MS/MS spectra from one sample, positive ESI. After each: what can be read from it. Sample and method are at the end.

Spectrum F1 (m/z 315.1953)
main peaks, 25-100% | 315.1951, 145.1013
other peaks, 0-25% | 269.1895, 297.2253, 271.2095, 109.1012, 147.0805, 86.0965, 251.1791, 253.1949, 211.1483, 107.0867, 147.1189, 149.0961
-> Precursor loses CH2O2 to 269.1895, CH2O2 + H2O to 251.1791. Fragments with one fitting formula: 145.1013 C11H13+, 109.1012 C8H13+, 107.0867 C8H11+, 86.0965 C5H12N+. Observed at 3.6 min.

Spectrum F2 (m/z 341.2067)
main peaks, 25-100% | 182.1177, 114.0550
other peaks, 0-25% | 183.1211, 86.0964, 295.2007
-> Likely formula C17H28N2O5 ([M+H]+, ion C17H29N2O5+). Likely class: Carboxylic acids and derivatives. This scan alone may not settle the call. Observed at 3.5 min.
Fragment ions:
  295.2007 C16H27N2O3+ (loss of CH2O2)
  182.1177 C10H16NO2+ (loss of C7H13NO3)
  114.0550 C5H8NO2+
  86.0964 C5H12N+

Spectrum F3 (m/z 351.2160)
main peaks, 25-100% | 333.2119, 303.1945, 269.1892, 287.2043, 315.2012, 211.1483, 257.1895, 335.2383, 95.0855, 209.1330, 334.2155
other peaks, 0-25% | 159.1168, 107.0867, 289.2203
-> Fragments with one fitting formula: 159.1168 C12H15+, 107.0867 C8H11+, 95.0855 C7H11+. Observed at 3.5 min.

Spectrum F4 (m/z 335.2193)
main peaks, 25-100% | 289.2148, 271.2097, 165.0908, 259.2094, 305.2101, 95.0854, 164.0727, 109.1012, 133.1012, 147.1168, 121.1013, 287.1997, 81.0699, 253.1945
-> Precursor loses CH2O to 305.2101, CH2O2 to 289.2148. Fragments with one fitting formula: 147.1168 C11H15+, 133.1012 C10H13+, 121.1013 C9H13+, 109.1012 C8H13+, 95.0854 C7H11+, 81.0699 C6H9+. Observed at 3.5 min.

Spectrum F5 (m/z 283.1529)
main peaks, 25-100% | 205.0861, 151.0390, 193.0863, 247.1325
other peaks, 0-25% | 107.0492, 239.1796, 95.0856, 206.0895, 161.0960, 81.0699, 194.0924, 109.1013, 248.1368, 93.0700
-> Likely formula C15H22O5 ([M+H]+, ion C15H23O5+). Observed at 3.4 min.
Fragment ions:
  247.1325 C15H19O3+ (loss of 2 H2O)
  205.0861 C12H13O3+ (loss of C3H10O2)
  193.0863 C11H13O3+ (loss of C4H10O2)
  161.0960 C11H13O+ (loss of C4H10O4)
  151.0390 C8H7O3+ (loss of C7H16O2)
  109.1013 C8H13+ (loss of C7H10O5)
  107.0492 C7H7O+ (loss of C8H16O4)
  95.0856 C7H11+ (loss of C8H12O5)
  93.0700 C7H9+ (loss of C8H14O5)
  81.0699 C6H9+

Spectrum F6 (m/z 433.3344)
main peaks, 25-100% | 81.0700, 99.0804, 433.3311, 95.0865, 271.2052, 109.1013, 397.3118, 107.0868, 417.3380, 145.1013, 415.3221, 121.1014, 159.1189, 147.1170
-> Precursor loses H2O to 415.3221, 2 H2O to 397.3118. Fragments with one fitting formula: 147.1170 C11H15+, 145.1013 C11H13+, 121.1014 C9H13+, 109.1013 C8H13+, 107.0868 C8H11+, 95.0865 C7H11+, 81.0700 C6H9+. Observed at 3.6 min.

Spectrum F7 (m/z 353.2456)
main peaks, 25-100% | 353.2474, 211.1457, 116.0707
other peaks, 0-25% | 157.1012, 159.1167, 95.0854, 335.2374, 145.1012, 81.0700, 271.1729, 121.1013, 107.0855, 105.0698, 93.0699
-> Precursor loses H2O to 335.2374. Fragments with one fitting formula: 159.1167 C12H15+, 157.1012 C12H13+, 145.1012 C11H13+, 121.1013 C9H13+, 116.0707 C5H10NO2+, 107.0855 C8H11+, 105.0698 C8H9+, 95.0854 C7H11+, 93.0699 C7H9+, 81.0700 C6H9+. Tentative formulas, best first: C19H33N2O4+, score 0.12. Observed at 3.4 min.

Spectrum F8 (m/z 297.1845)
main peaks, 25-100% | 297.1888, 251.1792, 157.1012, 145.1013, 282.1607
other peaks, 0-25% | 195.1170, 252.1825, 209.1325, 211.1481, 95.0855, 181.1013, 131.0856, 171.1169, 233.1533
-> Precursor loses CH2O2 to 251.1792. Tentative formulas, best first: C20H25O2+, score 0.88. Assuming C20H25O2+: fragments: 251.1792 C19H23+, 233.1533 C15H21O2+, 211.1481 C16H19+, 209.1325 C16H17+, 195.1170 C15H15+, 181.1013 C14H13+, 171.1169 C13H15+, 157.1012 C12H13+, 145.1013 C11H13+, 131.0856 C10H11+, 95.0855 C7H11+. Observed at 3.4 min.

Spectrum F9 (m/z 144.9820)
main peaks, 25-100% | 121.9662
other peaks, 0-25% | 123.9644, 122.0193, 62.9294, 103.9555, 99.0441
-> Reads as inorganic or metal-containing ion. Observed at 3.5 min.

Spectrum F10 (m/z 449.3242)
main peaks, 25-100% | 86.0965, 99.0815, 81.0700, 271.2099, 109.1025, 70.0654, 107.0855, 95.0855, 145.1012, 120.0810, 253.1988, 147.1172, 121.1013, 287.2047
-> Fragments with one fitting formula: 147.1172 C11H15+, 145.1012 C11H13+, 121.1013 C9H13+, 120.0810 C8H10N+, 107.0855 C8H11+, 99.0815 C6H11O+, 95.0855 C7H11+, 86.0965 C5H12N+, 81.0700 C6H9+, 70.0654 C4H8N+. Observed at 3.4 min.

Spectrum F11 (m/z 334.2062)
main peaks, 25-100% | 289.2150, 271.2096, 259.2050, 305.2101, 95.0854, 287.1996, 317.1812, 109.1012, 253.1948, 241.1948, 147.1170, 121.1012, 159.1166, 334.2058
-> Precursor loses NH3 to 317.1812. Fragments with one fitting formula: 159.1166 C12H15+, 147.1170 C11H15+, 121.1012 C9H13+, 109.1012 C8H13+, 95.0854 C7H11+. Observed at 3.5 min.

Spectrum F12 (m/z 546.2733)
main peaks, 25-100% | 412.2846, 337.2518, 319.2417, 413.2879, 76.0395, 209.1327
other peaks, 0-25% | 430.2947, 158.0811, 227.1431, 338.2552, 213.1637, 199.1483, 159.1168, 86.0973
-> [M+H]+ of C26H43NO9S; a weak lead is CC(CCC(=O)NCC(=O)O)C1CCC2C3C(O)CC4CC(OS(=O)(=O)O)CCC4(C)C3CC(O)C12C or something close to it. Likely class: Steroids and steroid derivatives. Observed at 3.5 min.
Structure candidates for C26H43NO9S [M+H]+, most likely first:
  CC(CCC(=O)NCC(=O)O)C1CCC2C3C(O)CC4CC(OS(=O)(=O)O)CCC4(C)C3CC(O)C12C (20%)
  CC(CCC(=O)NCC(=O)O)C1CCC2C3C(OS(=O)(=O)O)CC4CC(O)CCC4(C)C3CC(O)C12C (6%)
  not listed (74%)
Fragment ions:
  337.2518 C24H33O+
  319.2417 C24H31+
  227.1431 C16H19O+
  213.1637 C16H21+
  209.1327 C16H17+
  199.1483 C15H19+
  159.1168 C12H15+
  158.0811 C7H12NO3+
  86.0973 C5H12N+
  76.0395 C2H6NO2+

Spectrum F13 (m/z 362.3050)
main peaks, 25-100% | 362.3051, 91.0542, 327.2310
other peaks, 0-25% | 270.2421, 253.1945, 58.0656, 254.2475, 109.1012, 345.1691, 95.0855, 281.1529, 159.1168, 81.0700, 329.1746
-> [M]+ of C23H40NO2; a weak lead is C[N+](C)(CCCCCCCCCCCCCC(=O)O)Cc1ccccc1 or something close to it. Observed at 3.5 min.
Structure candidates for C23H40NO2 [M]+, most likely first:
  C[N+](C)(CCCCCCCCCCCCCC(=O)O)Cc1ccccc1 (41%)
  not listed (59%)
Fragment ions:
  362.3051 C23H40NO2+ (precursor)
  270.2421 C16H32NO2+ (loss of C7H8)
  254.2475 C16H32NO+ (loss of C7H8O)
  159.1168 C12H15+
  109.1012 C8H13+
  95.0855 C7H11+
  91.0542 C7H7+
  81.0700 C6H9+
  58.0656 C3H8N+

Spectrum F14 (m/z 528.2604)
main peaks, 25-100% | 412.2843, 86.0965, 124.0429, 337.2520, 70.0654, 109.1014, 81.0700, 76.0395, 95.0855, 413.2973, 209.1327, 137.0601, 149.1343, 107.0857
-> Fragments with one fitting formula: 109.1014 C8H13+, 107.0857 C8H11+, 95.0855 C7H11+, 86.0965 C5H12N+, 81.0700 C6H9+, 76.0395 C2H6NO2+, 70.0654 C4H8N+. Observed at 3.5 min.

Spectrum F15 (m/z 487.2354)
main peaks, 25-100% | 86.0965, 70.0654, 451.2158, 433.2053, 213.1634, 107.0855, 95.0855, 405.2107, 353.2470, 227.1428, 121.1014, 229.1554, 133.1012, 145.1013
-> Precursor loses 2 H2O to 451.2158, 3 H2O to 433.2053. Fragments with one fitting formula: 145.1013 C11H13+, 133.1012 C10H13+, 121.1014 C9H13+, 107.0855 C8H11+, 95.0855 C7H11+, 86.0965 C5H12N+, 70.0654 C4H8N+. Observed at 3.5 min.

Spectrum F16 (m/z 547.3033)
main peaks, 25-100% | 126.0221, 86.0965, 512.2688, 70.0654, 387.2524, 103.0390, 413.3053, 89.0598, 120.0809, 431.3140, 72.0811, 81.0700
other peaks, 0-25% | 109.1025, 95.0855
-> Tentative composition C26H47N2O8S+. Another ion of the same compound would help confirm this. Observed at 3.4 min.
Fragment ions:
  512.2688 C26H42NO7S+ (loss of H2O + NH3)
  431.3140 C22H43N2O6+ (loss of C4H4O2S)
  413.3053 C24H45O3S+ (loss of C2H2N2O5)
  387.2524 C24H35O4+ (loss of C2H12N2O4S)
  126.0221 C2H8NO3S+
  120.0809 C8H10N+
  103.0390 C4H7O3+
  95.0855 C7H11+
  89.0598 C4H9O2+
  86.0965 C5H12N+
  81.0700 C6H9+
  72.0811 C4H10N+
  70.0654 C4H8N+

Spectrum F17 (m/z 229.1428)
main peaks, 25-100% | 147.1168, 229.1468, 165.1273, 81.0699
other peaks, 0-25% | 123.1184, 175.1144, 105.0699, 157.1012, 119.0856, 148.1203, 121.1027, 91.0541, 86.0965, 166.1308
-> Precursor loses CH2O2 + H2O to 165.1273. Fragments with one fitting formula: 86.0965 C5H12N+, 81.0699 C6H9+. Observed at 3.6 min.

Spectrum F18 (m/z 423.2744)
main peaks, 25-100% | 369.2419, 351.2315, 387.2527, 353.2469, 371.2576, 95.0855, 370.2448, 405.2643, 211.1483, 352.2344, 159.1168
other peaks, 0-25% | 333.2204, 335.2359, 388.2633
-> Precursor loses H2O to 405.2643, 2 H2O to 387.2527, 3 H2O to 369.2419. Fragments with one fitting formula: 159.1168 C12H15+, 95.0855 C7H11+. Tentative formulas, best first: C25H35N4O2+, score 0.16. Observed at 3.6 min.

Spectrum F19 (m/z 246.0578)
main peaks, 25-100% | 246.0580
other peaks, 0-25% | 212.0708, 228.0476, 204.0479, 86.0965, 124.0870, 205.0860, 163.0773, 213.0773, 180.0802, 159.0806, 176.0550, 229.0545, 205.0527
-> Likely formula C13H11NO2S ([M+H]+, ion C13H12NO2S+). Observed at 3.5 min.
Fragment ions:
  246.0580 C13H12NO2S+ (precursor)
  228.0476 C13H10NOS+ (loss of H2O)
  212.0708 C13H10NO2+ (loss of H2S)
  204.0479 C11H10NOS+ (loss of C2H2O)
  180.0802 C13H10N+ (loss of H2O2S)
  159.0806 C11H11O+ (loss of C2HNOS)

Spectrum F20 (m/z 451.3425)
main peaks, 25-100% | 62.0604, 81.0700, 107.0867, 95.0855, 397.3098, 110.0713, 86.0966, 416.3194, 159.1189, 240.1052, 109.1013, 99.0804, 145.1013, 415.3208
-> Precursor loses 2 H2O to 415.3208, 3 H2O to 397.3098. Fragments with one fitting formula: 145.1013 C11H13+, 109.1013 C8H13+, 107.0867 C8H11+, 95.0855 C7H11+, 86.0966 C5H12N+, 81.0700 C6H9+, 62.0604 C2H8NO+. Observed at 3.5 min.

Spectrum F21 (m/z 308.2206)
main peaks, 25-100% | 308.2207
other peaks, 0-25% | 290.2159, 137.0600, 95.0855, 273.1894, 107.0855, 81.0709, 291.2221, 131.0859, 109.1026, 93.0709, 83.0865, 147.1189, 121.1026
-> Tentative composition C18H30NO3+. Observed at 3.5 min.

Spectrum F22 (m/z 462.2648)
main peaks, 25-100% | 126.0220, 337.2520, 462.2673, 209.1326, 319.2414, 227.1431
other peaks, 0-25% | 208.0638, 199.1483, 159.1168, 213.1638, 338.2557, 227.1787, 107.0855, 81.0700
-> Tentative composition C26H40NO4S+. May be an in-source fragment. Observed at 3.4 min.
Fragment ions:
  462.2673 C26H40NO4S+ (precursor)
  337.2520 C24H33O+ (loss of C2H7NO3S)
  319.2414 C24H31+ (loss of C2H9NO4S)
  227.1787 C17H23+
  227.1431 C16H19O+
  213.1638 C16H21+
  209.1326 C16H17+
  208.0638 C7H14NO4S+
  199.1483 C15H19+
  159.1168 C12H15+
  126.0220 C2H8NO3S+
  107.0855 C8H11+
  81.0700 C6H9+

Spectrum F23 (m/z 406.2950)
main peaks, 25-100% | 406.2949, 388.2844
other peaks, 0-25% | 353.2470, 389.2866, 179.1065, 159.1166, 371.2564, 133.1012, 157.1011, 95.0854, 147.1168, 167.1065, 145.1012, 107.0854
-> Likely formula C24H39NO4 ([M+H]+, ion C24H40NO4+). Likely class: Steroids and steroid derivatives. Observed at 3.4 min.
Structure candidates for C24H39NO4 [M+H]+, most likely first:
  CC(CCC(=O)O)C1CCC2C3C(=NO)CC4CC(O)CCC4(C)C3CCC12C (13%)
  CC(CCC(=O)O)C1CCC2C3NC(=O)CC4CC(O)CCC4(C)C3CCC12C (10%)
  CC(CCC(=O)O)C1CCC2C3CCC4CC(O)CCC4(C)C3CC(=O)NC12C (6%)
  CC(CCC(=O)O)C1CCC2C3C(N)C(=O)C4CC(O)CCC4(C)C3CCC12C (in silico) (6%)
  CC(CCC(=O)O)C1CCC2C1(C)CCC1C3(C)CCC(O)CC3CC(=O)C12N (4%)
  not listed (61%)
Fragment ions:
  406.2949 C24H40NO4+ (precursor)
  388.2844 C24H38NO3+ (loss of H2O)
  371.2564 C24H35O3+ (loss of H2O + NH3)
  353.2470 C24H33O2+ (loss of 2 H2O + NH3)
  179.1065 C11H15O2+
  167.1065 C10H15O2+
  159.1166 C12H15+
  157.1011 C12H13+
  147.1168 C11H15+
  145.1012 C11H13+
  133.1012 C10H13+
  107.0854 C8H11+
  95.0854 C7H11+

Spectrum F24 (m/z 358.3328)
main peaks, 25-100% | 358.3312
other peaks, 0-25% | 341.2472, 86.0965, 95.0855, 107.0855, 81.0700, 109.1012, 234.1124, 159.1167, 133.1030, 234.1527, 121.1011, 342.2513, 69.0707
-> Fragments with one fitting formula: 121.1011 C9H13+, 109.1012 C8H13+, 107.0855 C8H11+, 95.0855 C7H11+, 86.0965 C5H12N+, 81.0700 C6H9+, 69.0707 C5H9+. Observed at 3.5 min.

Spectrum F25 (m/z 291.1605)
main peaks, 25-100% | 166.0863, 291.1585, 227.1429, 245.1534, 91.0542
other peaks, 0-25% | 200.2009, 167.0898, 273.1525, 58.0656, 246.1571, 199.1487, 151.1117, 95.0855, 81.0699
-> Likely formula C17H22O4 ([M+H]+, ion C17H23O4+). Observed at 3.4 min.
Fragment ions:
  291.1585 C17H23O4+ (precursor)
  245.1534 C16H21O2+ (loss of CH2O2)
  227.1429 C16H19O+ (loss of CH2O2 + H2O)
  199.1487 C15H19+ (loss of C2H4O4)
  151.1117 C10H15O+ (loss of C7H8O3)
  95.0855 C7H11+ (loss of C10H12O4)
  91.0542 C7H7+
  81.0699 C6H9+

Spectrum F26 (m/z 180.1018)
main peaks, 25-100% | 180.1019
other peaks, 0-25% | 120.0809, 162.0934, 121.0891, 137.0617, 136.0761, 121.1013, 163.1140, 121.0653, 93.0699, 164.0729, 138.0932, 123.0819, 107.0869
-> Likely formula C10H13NO2 ([M+H]+, ion C10H14NO2+). This scan alone may not settle the call. Observed at 3.4 min.
Fragment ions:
  180.1019 C10H14NO2+ (precursor)
  136.0761 C8H10NO+ (loss of C2H4O)
  121.1013 C9H13+ (loss of CHNO2)
  121.0653 C8H9O+ (loss of C2H5NO)
  120.0809 C8H10N+ (loss of C2H4O2)
  93.0699 C7H9+ (loss of C3H5NO2)

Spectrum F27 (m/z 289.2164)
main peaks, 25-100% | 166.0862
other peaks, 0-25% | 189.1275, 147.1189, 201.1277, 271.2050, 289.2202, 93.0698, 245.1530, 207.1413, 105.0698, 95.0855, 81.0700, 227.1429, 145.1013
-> Tentative composition C19H29O2+. This scan alone may not settle the call. Much of the strong signal is not assigned to this ion. Observed at 3.4 min.

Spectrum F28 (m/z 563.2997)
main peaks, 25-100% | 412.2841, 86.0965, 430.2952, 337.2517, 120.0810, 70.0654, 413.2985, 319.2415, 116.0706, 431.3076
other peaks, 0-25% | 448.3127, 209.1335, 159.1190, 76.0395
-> [M+NH4]+ of C26H43NO9S; a weak lead is CC(CCC(=O)NCC(=O)O)C1CCC2C3C(O)CC4CC(OS(=O)(=O)O)CCC4(C)C3CC(O)C12C or something close to it. Likely class: Steroids and steroid derivatives. This scan alone may not settle the call. Observed at 3.5 min.
Structure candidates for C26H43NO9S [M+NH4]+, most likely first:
  CC(CCC(=O)NCC(=O)O)C1CCC2C3C(O)CC4CC(OS(=O)(=O)O)CCC4(C)C3CC(O)C12C (22%)
  CC(CCC(=O)NCC(=O)O)C1CCC2C3C(OS(=O)(=O)O)CC4CC(O)CCC4(C)C3CC(O)C12C (7%)
  not listed (71%)
Fragment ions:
  430.2952 C23H44NO4S+ (loss of C3H3NO5)
  413.2985 C22H41N2O5+ (loss of C4H6O4S)
  159.1190 C9H19S+
  120.0810 C8H10N+
  116.0706 C5H10NO2+
  86.0965 C5H12N+
  76.0395 C2H6NO2+
  70.0654 C4H8N+

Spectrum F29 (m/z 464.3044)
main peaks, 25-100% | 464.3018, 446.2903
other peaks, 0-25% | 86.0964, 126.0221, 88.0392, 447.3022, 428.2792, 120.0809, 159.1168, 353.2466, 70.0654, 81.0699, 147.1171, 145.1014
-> Likely formula C26H41NO6 ([M+H]+, ion C26H42NO6+). Likely class: Steroids and steroid derivatives. Observed at 3.4 min.
Fragment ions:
  464.3018 C26H42NO6+ (precursor)
  446.2903 C26H40NO5+ (loss of H2O)
  428.2792 C26H38NO4+ (loss of 2 H2O)
  353.2466 C24H33O2+ (loss of C2H9NO4)
  159.1168 C12H15+
  147.1171 C11H15+
  145.1014 C11H13+
  120.0809 C8H10N+
  88.0392 C3H6NO2+
  86.0964 C5H12N+
  81.0699 C6H9+
  70.0654 C4H8N+

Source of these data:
Organism or sample type: Mus musculus
Instrument: Q-Exactive
Preparation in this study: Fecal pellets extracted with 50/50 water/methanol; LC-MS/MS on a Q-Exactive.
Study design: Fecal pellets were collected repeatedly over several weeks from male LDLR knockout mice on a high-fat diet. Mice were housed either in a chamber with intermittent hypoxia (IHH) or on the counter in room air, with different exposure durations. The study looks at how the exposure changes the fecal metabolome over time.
Medium: high-fat diet
Material: feces
Time: collection 5
Genotype: LDLR knockout
Treatment: room air control
Latitude and longitude as deposited: 32.84 N, 117.26 W
Cage: 3
Dose: 8 weeks
Setting: On counter
Extract: 50/50 water/methanol
Dataset: Mouse Fecal Metabolites
Keywords: Mouse, Fecal, Feces
